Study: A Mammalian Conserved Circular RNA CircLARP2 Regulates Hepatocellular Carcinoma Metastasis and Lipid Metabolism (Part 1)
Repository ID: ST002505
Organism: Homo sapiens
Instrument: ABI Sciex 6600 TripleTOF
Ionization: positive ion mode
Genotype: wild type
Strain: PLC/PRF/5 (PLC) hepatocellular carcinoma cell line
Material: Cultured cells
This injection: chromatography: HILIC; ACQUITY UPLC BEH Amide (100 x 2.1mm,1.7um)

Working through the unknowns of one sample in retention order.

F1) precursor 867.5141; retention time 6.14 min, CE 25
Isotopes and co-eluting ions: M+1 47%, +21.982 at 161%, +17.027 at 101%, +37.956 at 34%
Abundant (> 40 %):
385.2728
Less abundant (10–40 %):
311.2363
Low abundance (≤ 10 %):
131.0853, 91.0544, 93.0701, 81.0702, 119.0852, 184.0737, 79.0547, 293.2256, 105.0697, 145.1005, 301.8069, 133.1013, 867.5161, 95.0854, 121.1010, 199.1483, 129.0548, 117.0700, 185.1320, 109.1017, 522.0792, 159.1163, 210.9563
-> By mass alone: 131.0853 C10H11+, 119.0852 C9H11+, 93.0701 C7H9+, 91.0544 C7H7+, 81.0702 C6H9+. No formula scored well. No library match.

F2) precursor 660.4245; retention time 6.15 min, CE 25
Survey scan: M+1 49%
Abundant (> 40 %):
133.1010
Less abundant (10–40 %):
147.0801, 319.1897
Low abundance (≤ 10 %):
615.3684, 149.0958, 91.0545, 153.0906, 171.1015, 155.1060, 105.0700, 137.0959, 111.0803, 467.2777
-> By mass alone: 149.0958 C10H13O+, 147.0801 C10H11O+, 133.1010 C10H13+, 91.0545 C7H7+. No formula scored well. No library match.

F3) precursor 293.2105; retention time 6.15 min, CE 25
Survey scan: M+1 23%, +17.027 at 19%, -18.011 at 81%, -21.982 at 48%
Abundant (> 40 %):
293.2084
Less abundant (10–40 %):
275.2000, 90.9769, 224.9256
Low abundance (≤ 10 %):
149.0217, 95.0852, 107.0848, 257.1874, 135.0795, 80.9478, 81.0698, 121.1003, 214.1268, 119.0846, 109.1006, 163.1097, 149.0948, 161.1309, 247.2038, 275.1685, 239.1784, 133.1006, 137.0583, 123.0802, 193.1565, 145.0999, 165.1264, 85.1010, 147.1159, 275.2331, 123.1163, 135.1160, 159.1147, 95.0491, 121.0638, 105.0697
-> Mass differences fit H2O to 275.2000, 3 H2O to 239.1784. By mass alone: 123.0802 C8H11O+, 95.0852 C7H11+, 95.0491 C6H7O+, 85.1010 C6H13+, 81.0698 C6H9+. No formula scored well. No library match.

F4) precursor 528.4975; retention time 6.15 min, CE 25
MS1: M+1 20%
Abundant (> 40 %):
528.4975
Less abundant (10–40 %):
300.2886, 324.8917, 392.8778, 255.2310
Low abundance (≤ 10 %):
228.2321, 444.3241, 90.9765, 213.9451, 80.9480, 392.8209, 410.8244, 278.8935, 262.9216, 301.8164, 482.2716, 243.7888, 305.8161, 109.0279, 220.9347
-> Fragments: 228.2321 C14H30NO+, 109.0279 C6H5O2+. Ion formula probably C32H66NO4+.

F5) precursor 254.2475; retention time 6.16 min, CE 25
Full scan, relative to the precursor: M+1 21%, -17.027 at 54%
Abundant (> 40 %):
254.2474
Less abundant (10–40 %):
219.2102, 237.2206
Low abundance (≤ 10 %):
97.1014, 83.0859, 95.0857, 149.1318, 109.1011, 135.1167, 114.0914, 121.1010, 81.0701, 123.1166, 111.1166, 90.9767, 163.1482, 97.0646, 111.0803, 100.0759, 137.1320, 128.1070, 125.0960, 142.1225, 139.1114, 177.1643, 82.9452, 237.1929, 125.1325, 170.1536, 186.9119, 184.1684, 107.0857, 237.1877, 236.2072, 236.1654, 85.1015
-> Mass differences fit NH3 to 237.2206, H2O + NH3 to 219.2102. Main product ions: 237.2206 C16H29O+, 219.2102 C16H27+, 97.1014 C7H13+, 83.0859 C6H11+. The ion is C16H32NO+. Confidence 0.97.

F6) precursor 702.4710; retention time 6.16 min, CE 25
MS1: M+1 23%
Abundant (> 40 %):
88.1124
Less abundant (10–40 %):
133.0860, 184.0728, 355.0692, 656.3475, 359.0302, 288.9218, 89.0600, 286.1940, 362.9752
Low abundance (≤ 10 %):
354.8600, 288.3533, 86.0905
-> By mass alone: 133.0860 C6H13O3+, 89.0600 C4H9O2+, 88.1124 C5H14N+. Tentative formulas, best first: C36H68N3O8S+, score 0.14. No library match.

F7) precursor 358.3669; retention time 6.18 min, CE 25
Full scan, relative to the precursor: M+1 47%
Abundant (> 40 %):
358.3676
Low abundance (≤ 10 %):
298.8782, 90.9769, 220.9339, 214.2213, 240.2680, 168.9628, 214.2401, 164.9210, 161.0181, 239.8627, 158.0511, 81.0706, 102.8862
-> Ion formula probably C22H48NO2+. A better scan would help confirm this.

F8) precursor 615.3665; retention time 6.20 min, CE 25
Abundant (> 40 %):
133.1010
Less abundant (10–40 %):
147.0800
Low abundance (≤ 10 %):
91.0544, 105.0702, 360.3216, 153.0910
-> Tentative formulas, best first: C39H51O6+, score 0.79. The first would be C39H50O6 as [M+H]+. If C39H51O6+: main product ions: 147.0800 C10H11O+, 133.1010 C10H13+. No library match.

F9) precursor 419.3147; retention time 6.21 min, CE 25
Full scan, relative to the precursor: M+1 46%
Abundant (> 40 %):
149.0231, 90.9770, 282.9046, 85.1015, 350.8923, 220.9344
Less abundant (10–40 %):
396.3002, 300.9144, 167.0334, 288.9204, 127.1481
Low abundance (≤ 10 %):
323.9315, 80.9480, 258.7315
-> Fragment formulas: 149.0231 C8H5O3+, 85.1015 C6H13+. C26H43O4+; most likely C26H42O4 as [M+H]+. No structure assigned. Much of the strong signal is not assigned to this ion.

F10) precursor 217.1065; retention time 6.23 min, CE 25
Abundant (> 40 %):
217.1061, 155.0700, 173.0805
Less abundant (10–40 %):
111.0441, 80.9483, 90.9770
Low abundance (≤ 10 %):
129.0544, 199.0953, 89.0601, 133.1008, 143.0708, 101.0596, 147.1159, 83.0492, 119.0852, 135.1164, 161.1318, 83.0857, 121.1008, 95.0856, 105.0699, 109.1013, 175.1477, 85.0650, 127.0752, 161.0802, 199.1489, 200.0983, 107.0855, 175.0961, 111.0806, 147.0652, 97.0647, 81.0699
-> Peaks explained: 173.0805 C8H13O4+, 155.0700 C8H11O3+, 129.0544 C6H9O3+, 111.0441 C6H7O2+. C10H17O5+; most likely C10H16O5 as [M+H]+. No structure assigned. Confidence 0.80. The spectrum may be mixed.
Structure candidates, most likely first: 29% Lactone G (AA-DEG), O=C1CCCCC(=O)OCCOCCO1 as [M+H]+ | 5% bis(2-hydroxyethyl) hexanedioate, O=C(CCCCC(=O)OCCO)OCCO as [M+H-H2O]+ | 66% other

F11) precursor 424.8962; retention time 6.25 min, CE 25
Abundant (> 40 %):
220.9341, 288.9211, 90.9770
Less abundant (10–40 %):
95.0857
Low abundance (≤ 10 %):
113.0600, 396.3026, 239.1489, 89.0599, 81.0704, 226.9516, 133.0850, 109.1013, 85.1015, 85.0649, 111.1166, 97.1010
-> By mass alone: 113.0600 C6H9O2+, 109.1013 C8H13+, 95.0857 C7H11+, 89.0599 C4H9O2+, 81.0704 C6H9+. No formula scored well. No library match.

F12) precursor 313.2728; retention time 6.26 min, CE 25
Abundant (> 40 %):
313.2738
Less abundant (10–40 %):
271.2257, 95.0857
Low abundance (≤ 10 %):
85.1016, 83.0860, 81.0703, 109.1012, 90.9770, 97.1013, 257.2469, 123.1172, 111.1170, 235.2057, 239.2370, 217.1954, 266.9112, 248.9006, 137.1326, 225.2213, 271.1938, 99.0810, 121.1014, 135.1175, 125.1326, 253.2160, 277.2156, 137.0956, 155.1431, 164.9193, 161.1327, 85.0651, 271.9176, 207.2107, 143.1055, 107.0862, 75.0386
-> Mass differences fit C3H6 to 271.2257. Fragments: 95.0857 C7H11+, 85.1016 C6H13+, 83.0860 C6H11+. The ion is C19H37O3+. Confidence 1.00.

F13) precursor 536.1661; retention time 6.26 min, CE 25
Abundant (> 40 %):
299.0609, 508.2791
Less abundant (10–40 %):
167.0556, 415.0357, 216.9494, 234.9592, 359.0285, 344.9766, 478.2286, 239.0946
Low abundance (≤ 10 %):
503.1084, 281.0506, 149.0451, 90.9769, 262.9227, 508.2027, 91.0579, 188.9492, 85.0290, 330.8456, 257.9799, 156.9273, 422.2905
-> Likely siloxane background ion. Confidence 0.95.

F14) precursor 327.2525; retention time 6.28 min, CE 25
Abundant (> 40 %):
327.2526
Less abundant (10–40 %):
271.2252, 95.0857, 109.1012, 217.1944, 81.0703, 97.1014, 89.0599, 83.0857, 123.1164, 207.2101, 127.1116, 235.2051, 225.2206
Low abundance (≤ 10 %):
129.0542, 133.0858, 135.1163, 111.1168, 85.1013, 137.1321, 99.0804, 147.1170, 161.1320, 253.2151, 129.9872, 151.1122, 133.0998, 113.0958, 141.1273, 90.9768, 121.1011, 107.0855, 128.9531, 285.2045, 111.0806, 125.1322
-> The ion is C19H35O4+. A better scan would help confirm this. Confidence 0.94.

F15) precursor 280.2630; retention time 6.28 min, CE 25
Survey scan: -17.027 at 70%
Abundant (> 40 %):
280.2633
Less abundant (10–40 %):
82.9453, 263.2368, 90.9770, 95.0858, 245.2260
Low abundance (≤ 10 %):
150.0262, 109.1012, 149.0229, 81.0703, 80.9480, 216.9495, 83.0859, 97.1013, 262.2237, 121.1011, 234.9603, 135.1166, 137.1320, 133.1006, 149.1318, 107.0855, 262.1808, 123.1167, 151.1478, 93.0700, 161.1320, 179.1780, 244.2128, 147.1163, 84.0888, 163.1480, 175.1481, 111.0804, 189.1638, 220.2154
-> Mass differences fit NH3 to 263.2368, H2O + NH3 to 245.2260. The ion is C18H34NO+. A better scan would help confirm this. Confidence 0.95.
